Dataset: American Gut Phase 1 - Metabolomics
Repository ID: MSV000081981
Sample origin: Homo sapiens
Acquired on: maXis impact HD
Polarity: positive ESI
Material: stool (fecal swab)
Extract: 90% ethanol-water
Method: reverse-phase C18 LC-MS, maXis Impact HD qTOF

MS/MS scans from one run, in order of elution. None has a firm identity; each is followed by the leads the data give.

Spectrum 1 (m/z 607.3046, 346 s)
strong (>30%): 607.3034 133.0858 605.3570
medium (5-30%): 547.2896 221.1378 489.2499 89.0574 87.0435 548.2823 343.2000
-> Fragments with one fitting formula: 87.0435 C4H7O2+. Formula: undetermined. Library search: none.

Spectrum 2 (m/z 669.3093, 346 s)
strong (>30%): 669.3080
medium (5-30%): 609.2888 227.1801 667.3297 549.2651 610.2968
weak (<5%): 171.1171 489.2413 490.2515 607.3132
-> Best ion formula, uncertain: C31H50NaO14+.
Annotated peaks: 669.3080 = C31H50NaO14+ (precursor); 490.2515 = C25H39NaO8+•; 227.1801 = C17H23+; 171.1171 = C13H15+

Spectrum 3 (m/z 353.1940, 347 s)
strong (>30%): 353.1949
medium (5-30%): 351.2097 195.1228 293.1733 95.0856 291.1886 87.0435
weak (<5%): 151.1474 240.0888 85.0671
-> Best ion formula, uncertain: C17H30NaO6+. This scan alone may not settle the call.

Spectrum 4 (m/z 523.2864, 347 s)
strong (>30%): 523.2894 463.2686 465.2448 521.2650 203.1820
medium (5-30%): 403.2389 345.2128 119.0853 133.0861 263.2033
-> Best ion formula, uncertain: C26H44NaO9+. This scan alone may not settle the call.

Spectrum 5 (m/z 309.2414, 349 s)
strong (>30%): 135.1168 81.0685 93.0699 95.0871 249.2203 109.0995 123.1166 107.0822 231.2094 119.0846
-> Neutral losses: C2H4O2 to 249.2203. Fragments with one fitting formula: 135.1168 C10H15+, 123.1166 C9H15+, 119.0846 C9H11+, 93.0699 C7H9+. Formula: undetermined. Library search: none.

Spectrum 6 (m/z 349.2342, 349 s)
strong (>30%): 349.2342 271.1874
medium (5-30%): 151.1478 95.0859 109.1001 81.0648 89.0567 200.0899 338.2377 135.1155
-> C19H34NaO4+; most likely C19H34O4 as [M+Na]+. No structure assigned. Class: Fatty Acyls. This ion alone may not settle the call.
Annotated peaks: 349.2342 = C19H34NaO4+ (precursor); 271.1874 = C13H28NaO4+; 151.1478 = C11H19+; 109.1001 = C8H13+; 95.0859 = C7H11+

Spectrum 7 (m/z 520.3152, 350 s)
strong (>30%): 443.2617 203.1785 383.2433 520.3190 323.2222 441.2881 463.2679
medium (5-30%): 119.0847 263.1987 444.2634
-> Best ion formula, uncertain: C25H46NO10+. This scan alone may not settle the call.
Annotated peaks: 443.2617 = C23H39O8+; 383.2433 = C21H35O6+; 323.2222 = C19H31O4+; 263.1987 = C17H27O2+; 203.1785 = C15H23+; 119.0847 = C9H11+

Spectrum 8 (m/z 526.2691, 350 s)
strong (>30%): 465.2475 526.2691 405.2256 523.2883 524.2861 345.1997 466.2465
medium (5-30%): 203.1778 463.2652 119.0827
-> Neutral losses: C2H4O2 to 466.2465. Formula: undetermined. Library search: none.

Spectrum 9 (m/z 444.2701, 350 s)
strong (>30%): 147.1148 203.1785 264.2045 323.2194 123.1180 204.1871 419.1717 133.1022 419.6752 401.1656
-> Neutral losses: C6H12O6 to 264.2045. Formula: undetermined. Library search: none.

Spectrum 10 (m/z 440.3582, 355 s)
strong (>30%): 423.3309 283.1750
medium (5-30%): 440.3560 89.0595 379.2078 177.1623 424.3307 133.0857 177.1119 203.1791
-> Tentatively CCCCCCCCCCOCCOCCOCCOCCOCCOCCO or a related isomer (C22H46O7, [M+NH4]+). Class: Organooxygen compounds.
Ranked candidates for C22H46O7 [M+NH4]+: CCCCCCCCCCOCCOCCOCCOCCOCCOCCO, p=0.59; CC(C)CCCCCCCOCCOCCOCCOCCOCCOCCO, p=0.05; CCCCCC(CCC)COCCOCCOCCOCCOCCOCCO, p=0.03; other, p=0.33
Annotated peaks: 440.3560 = C22H50NO7+ (precursor); 423.3309 = C22H47O7+; 283.1750 = C12H27O7+; 203.1791 = C15H23+; 177.1119 = C8H17O4+; 133.0857 = C6H13O3+; 89.0595 = C4H9O2+

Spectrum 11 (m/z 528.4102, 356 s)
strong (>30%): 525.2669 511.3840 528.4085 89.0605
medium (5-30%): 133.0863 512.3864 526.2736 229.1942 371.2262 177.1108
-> C26H58NO9+; most likely C26H54O9 as [M+NH4]+. No structure assigned. Class: Organooxygen compounds.
Ranked candidates for C26H54O9 [M+NH4]+: CCCCCCCCCCOCCOCCOCCOCCOCCOCCOCCOCCO, p=0.45; CC(C)CCCCCCCOCCOCCOCCOCCOCCOCCOCCOCCO, p=0.05; CCCCCC(CCC)COCCOCCOCCOCCOCCOCCOCCOCCO, p=0.04; other, p=0.46
Annotated peaks: 528.4085 = C26H58NO9+ (precursor); 511.3840 = C26H55O9+; 371.2262 = C16H35O9+; 229.1942 = C17H25+; 177.1108 = C8H17O4+; 133.0863 = C6H13O3+; 89.0605 = C4H9O2+

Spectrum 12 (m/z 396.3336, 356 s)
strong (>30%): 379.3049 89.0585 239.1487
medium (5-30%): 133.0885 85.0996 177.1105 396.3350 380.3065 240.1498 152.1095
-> The ion is C20H46NO6+. Class: Organooxygen compounds. This scan alone may not settle the call.
Annotated peaks: 396.3350 = C20H46NO6+ (precursor); 379.3049 = C20H43O6+; 239.1487 = C10H23O6+; 89.0585 = C4H9O2+

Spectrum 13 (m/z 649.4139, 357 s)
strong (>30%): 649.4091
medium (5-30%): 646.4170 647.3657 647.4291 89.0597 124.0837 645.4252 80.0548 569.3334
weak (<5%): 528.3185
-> The ion is C31H62NaO12+. This ion alone may not settle the call.

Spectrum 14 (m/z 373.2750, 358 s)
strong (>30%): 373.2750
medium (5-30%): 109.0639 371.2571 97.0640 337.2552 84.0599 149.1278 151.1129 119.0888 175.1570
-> Best ion formula, uncertain: C24H37O3+.

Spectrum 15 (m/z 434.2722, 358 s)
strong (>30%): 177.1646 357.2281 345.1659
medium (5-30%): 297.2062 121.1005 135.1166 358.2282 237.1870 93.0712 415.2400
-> Best ion formula, uncertain: C21H40NO8+. This scan alone may not settle the call.

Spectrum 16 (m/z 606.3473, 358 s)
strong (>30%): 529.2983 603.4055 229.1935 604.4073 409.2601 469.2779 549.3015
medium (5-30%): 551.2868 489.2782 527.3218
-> Best ion formula, uncertain: C29H52NO12+. This scan alone may not settle the call.

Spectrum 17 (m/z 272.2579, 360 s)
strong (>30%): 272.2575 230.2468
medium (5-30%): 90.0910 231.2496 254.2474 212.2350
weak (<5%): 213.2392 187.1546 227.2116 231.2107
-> The ion is C16H34NO2+. This scan alone may not settle the call.
Ranked candidates for C16H33NO2 [M+H]+: N-dodecyl-N-(2-hydroxyethyl)acetamide, CCCCCCCCCCCCN(CCO)C(C)=O, p=0.11; other, p=0.89
Annotated peaks: 272.2575 = C16H34NO2+ (precursor); 254.2474 = C16H32NO+; 230.2468 = C14H32NO+; 90.0910 = C4H12NO+

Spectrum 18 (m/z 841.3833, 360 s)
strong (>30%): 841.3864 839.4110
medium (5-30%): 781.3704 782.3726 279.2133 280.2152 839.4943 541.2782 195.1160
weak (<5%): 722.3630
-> Best ion formula, uncertain: C39H62NaO18+. This ion alone may not settle the call.

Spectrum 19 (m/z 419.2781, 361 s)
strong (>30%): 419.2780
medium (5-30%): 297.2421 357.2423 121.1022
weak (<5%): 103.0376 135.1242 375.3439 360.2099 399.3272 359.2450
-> Best ion formula, uncertain: C25H39O5+.

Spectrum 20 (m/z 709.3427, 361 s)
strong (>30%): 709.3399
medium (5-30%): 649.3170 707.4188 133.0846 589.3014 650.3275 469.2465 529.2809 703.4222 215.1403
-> Best ion formula, uncertain: C34H54NaO14+. This scan alone may not settle the call.

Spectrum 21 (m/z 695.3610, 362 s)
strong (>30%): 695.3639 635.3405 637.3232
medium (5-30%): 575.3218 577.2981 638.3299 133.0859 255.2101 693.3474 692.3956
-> Best ion formula, uncertain: C36H55O13+. This scan alone may not settle the call.
Annotated peaks: 695.3639 = C36H55O13+ (precursor); 638.3299 = C33H50O12+•; 637.3232 = C33H49O12+; 635.3405 = C34H51O11+; 577.2981 = C31H45O10+; 575.3218 = C32H47O9+; 255.2101 = C19H27+; 133.0859 = C6H13O3+

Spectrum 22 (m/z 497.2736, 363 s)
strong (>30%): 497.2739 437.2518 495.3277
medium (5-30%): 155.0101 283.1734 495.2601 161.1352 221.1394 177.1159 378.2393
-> Best ion formula, uncertain: C26H41O9+. This scan alone may not settle the call.

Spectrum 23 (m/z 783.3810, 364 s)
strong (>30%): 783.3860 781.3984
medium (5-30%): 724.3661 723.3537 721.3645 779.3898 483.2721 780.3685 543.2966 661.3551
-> Formula: undetermined. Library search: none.

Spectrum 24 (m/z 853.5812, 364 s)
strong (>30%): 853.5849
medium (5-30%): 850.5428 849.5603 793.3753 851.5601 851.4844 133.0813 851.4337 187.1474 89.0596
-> Best ion formula, uncertain: C42H86NaO15+. This ion alone may not settle the call.

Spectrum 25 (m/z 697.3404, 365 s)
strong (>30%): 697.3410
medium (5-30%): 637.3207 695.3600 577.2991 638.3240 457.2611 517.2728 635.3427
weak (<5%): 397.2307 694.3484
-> Best ion formula, uncertain: C33H54NaO14+. This scan alone may not settle the call.
Annotated peaks: 697.3410 = C33H54NaO14+ (precursor); 635.3427 = C32H52NaO11+; 457.2611 = C20H41O11+

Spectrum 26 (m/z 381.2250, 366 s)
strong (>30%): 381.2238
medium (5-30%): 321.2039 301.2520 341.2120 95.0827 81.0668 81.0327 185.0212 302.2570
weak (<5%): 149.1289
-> Neutral losses: C2H4O2 to 321.2039. Formula: undetermined. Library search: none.

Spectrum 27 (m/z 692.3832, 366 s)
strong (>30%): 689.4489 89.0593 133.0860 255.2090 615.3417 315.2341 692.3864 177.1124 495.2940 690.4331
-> Best ion formula, uncertain: C33H58NO14+. This scan alone may not settle the call.
Annotated peaks: 692.3864 = C33H58NO14+ (precursor); 495.2940 = C27H43O8+; 255.2090 = C19H27+; 177.1124 = C8H17O4+; 133.0860 = C6H13O3+; 89.0593 = C4H9O2+

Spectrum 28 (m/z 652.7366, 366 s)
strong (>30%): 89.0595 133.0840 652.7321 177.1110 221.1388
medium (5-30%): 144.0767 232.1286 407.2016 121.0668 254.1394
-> Fragments with one fitting formula: 89.0595 C4H9O2+. Commonly read as 89.0595 (polyethylene glycol unit), though other structures fit. Formula: undetermined. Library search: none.

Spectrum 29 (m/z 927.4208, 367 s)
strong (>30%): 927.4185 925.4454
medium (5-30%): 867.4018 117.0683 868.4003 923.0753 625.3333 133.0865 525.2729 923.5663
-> Best ion formula, uncertain: C43H68NaO20+. This scan alone may not settle the call.
Annotated peaks: 927.4185 = C43H68NaO20+ (precursor); 868.4003 = C41H65NaO18+•; 625.3333 = C34H50NaO9+; 133.0865 = C6H13O3+

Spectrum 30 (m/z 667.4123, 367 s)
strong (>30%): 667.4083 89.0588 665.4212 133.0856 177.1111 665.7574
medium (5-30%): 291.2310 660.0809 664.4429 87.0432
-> Fragments with one fitting formula: 89.0588 C4H9O2+, 87.0432 C4H7O2+. Commonly read as 89.0588 (polyethylene glycol unit), though other structures fit. Formula: undetermined. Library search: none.
